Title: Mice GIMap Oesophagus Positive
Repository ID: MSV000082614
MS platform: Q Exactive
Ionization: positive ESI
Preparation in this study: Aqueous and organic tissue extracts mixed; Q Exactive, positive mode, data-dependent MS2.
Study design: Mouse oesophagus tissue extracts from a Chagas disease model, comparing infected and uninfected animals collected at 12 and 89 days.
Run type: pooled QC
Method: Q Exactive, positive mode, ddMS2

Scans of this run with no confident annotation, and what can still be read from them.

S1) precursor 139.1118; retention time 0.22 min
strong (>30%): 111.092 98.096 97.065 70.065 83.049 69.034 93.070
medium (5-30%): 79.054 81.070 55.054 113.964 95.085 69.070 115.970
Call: Mass differences fit C3H6 to 97.065, C2H6O to 93.070, C4H8 to 83.049. By mass alone: 111.092 C6H11N2+, 98.096 C6H12N+, 97.065 C6H9O+, 83.049 C5H7O+, 70.065 C4H8N+. Formula: undetermined. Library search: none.

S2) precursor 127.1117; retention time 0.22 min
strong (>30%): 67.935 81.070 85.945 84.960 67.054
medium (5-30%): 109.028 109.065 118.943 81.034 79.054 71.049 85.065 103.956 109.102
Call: Mass differences fit H2O to 109.102, C3H6 to 85.065, C2H6O to 81.070, C4H8 to 71.049. Assigned ions: 81.070 C6H9+, 79.054 C6H7+, 71.049 C4H7O+, 67.054 C5H7+. Likely formula C8H14O ([M+H]+, ion C8H15O+).

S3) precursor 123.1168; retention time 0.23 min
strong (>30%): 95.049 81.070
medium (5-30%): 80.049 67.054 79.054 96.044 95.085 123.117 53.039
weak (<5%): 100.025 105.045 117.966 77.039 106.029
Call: Mass differences fit C2H4 to 95.085, C3H6 to 81.070, C4H8 to 67.054. Main product ions: 81.070 C6H9+, 67.054 C5H7+. Composition C9H15+; not identified further.

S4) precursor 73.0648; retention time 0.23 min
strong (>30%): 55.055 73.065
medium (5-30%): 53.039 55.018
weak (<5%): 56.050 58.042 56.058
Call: Mass differences fit H2O to 55.055. Likely formula C4H8O ([M+H]+, ion C4H9O+). Confidence 0.93.
Structure candidates for C4H8O [M+H]+, most likely first: Tetrahydrofuran, C1CCOC1 0.18; Butanone, CCC(C)=O 0.08; 2-methylpropanal, CC(C)C=O 0.06; Cyclobutanol, OC1CCC1 0.03; other 0.65

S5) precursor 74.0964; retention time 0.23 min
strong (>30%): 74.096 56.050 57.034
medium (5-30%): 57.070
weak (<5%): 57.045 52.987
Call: Mass differences fit NH3 to 57.070. Tentative composition C4H12N+.

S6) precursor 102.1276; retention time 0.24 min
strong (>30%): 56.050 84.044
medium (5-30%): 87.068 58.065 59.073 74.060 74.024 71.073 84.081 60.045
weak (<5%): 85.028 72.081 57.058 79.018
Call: Likely formula C6H15N ([M+H]+, ion C6H16N+).

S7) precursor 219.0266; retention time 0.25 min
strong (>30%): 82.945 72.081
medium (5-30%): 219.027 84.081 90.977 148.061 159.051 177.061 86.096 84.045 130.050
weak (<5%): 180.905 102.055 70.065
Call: By mass alone: 130.050 C5H8NO3+, 84.045 C4H6NO+. Formula: undetermined. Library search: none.

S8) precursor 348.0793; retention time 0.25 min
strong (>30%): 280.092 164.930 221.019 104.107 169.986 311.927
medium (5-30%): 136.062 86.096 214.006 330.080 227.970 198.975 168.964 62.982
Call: By mass alone: 136.062 C5H6N5+, 104.107 C5H14NO+, 86.096 C5H12N+. Formula: undetermined. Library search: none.

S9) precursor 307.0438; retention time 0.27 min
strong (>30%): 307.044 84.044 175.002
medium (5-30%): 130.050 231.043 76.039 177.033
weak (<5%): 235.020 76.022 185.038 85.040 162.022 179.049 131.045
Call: Mass differences fit C5H8O4 to 175.002. By mass alone: 130.050 C5H8NO3+, 85.040 C3H5N2O+, 84.044 C4H6NO+, 76.039 C2H6NO2+. Ranked ion formulas (unconfirmed): C8H12N4O7P+ (score 0.36, explains 64%). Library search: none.

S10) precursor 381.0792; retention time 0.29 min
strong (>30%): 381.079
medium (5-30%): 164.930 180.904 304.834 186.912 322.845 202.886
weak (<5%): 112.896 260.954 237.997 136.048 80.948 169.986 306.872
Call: Likely inorganic or metal-containing ion. Confidence 0.80.

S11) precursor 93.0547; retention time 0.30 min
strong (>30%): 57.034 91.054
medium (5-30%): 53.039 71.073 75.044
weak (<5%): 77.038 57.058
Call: Mass differences fit 2 H2O to 57.034. Peaks explained: 75.044 C3H7O2+, 57.034 C3H5O+. Likely Glycerol, OCC(O)CO (C3H8O3, [M+H]+). Confidence 0.78.
Structure candidates for C3H8O3 [M+H]+, most likely first: Glycerol, OCC(O)CO 0.78; other 0.22

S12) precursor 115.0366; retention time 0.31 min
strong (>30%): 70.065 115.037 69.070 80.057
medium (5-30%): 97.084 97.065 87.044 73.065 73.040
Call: By mass alone: 87.044 C4H7O2+, 73.040 C2H5N2O+. Formula: undetermined. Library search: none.

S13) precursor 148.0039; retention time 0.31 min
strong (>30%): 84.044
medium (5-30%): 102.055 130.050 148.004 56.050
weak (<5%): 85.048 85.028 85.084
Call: Composition C2H7NNaO3S+; not identified further. This ion alone may not settle the call. Much of the strong signal is not assigned to this ion.

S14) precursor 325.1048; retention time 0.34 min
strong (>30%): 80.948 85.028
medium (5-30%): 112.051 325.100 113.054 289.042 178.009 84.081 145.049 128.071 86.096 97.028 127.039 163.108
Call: By mass alone: 128.071 C6H10NO2+, 112.051 C4H6N3O+, 86.096 C5H12N+, 85.028 C4H5O2+, 84.081 C5H10N+. Formula: undetermined. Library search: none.

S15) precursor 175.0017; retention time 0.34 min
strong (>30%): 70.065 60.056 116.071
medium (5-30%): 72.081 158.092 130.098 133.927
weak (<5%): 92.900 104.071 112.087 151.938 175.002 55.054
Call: Tentative composition C5H4KN4O+. This ion alone may not settle the call. Much of the strong signal is not assigned to this ion.

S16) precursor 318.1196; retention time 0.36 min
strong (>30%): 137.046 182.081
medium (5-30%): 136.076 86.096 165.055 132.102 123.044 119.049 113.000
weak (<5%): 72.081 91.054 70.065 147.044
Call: By mass alone: 137.046 C5H5N4O+, 136.076 C8H10NO+, 132.102 C6H14NO2+, 123.044 C7H7O2+, 86.096 C5H12N+. Ranked ion formulas (unconfirmed): C14H16N5O4+ (score 0.46, explains 91%). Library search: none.

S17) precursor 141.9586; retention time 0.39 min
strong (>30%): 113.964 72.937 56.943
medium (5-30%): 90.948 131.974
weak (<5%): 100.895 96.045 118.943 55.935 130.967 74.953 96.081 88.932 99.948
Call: Likely inorganic or metal-containing ion. Confidence 0.80.

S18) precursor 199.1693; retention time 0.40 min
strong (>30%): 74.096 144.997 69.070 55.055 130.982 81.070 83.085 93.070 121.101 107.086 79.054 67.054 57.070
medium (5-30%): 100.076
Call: Peaks explained: 81.070 C6H9+, 69.070 C5H9+, 55.055 C4H7+. Composition C12H23O2+; not identified further. Confidence 0.99.

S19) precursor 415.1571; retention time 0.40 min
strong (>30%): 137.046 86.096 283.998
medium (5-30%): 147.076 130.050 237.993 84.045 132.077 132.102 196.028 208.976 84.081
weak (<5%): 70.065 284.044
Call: By mass alone: 147.076 C5H11N2O3+, 137.046 C5H5N4O+, 130.050 C5H8NO3+, 86.096 C5H12N+, 84.045 C4H6NO+. Formula: undetermined. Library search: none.

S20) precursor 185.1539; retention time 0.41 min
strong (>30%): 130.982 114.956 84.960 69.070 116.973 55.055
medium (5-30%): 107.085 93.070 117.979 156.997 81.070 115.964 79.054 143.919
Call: Likely formula C11H20O2 ([M+H]+, ion C11H21O2+). Confidence 0.77.

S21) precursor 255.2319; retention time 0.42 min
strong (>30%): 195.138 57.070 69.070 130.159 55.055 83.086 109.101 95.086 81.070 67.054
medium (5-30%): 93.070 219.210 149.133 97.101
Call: Mass differences fit 2 H2O to 219.210. By mass alone: 109.101 C8H13+, 83.086 C6H11+, 69.070 C5H9+, 57.070 C4H9+, 55.055 C4H7+. Formula: undetermined. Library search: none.

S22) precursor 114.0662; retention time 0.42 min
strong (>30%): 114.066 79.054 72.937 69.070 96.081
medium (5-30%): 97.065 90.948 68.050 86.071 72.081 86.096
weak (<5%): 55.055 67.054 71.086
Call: Mass differences fit CO to 86.071. Composition C4H8N3O+; not identified further.

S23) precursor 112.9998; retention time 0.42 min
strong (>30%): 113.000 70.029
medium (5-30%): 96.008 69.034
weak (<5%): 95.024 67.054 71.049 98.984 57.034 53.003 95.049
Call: Formula: undetermined. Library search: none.

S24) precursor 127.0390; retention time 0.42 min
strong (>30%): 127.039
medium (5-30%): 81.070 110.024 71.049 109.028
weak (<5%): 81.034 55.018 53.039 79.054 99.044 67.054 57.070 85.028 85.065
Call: Mass differences fit H2O to 109.028, CO to 99.044, CH2O2 to 81.034, C2H2O3 to 53.039. Fragment formulas: 109.028 C6H5O2+, 99.044 C5H7O2+, 81.034 C5H5O+, 71.049 C4H7O+, 55.018 C3H3O+, 53.039 C4H5+. Composition C6H7O3+; not identified further.

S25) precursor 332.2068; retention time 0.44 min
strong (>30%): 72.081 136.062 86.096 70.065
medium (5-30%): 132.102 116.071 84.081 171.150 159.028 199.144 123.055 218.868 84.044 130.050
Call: By mass alone: 136.062 C5H6N5+, 132.102 C6H14NO2+, 86.096 C5H12N+, 72.081 C4H10N+, 70.065 C4H8N+. Formula: undetermined. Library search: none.

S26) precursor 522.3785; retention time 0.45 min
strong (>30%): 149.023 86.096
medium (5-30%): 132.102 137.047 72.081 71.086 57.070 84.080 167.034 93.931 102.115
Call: By mass alone: 132.102 C6H14NO2+, 86.096 C5H12N+, 72.081 C4H10N+, 71.086 C5H11+, 57.070 C4H9+. Formula: undetermined. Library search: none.

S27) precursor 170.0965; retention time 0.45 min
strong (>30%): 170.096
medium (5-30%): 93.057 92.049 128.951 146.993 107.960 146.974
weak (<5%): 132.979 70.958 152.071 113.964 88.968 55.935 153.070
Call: Mass differences fit C6H6 to 92.049. Main product ions: 153.070 C12H9+, 92.049 C6H6N+. Composition C12H12N+; not identified further.

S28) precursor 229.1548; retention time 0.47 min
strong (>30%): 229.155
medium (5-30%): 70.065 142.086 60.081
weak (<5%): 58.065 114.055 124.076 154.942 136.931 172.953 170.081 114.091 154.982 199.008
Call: Assigned ions: 142.086 C7H12NO2+, 70.065 C4H8N+. Tentatively Tmap, CC(C(=O)N1CCCC1C(=O)[O-])[N+](C)(C)C (C11H21N2O3, [M]+). Confidence 0.69.
Structure candidates for C11H20N2O3 [M]+, most likely first: Tmap, CC(C(=O)N1CCCC1C(=O)[O-])[N+](C)(C)C 0.69; other 0.31

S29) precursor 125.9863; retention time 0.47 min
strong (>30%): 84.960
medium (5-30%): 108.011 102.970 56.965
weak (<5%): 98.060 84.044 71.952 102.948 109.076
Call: Likely calcium adduct ion: CaC3H4NO2+. Confidence 0.65.
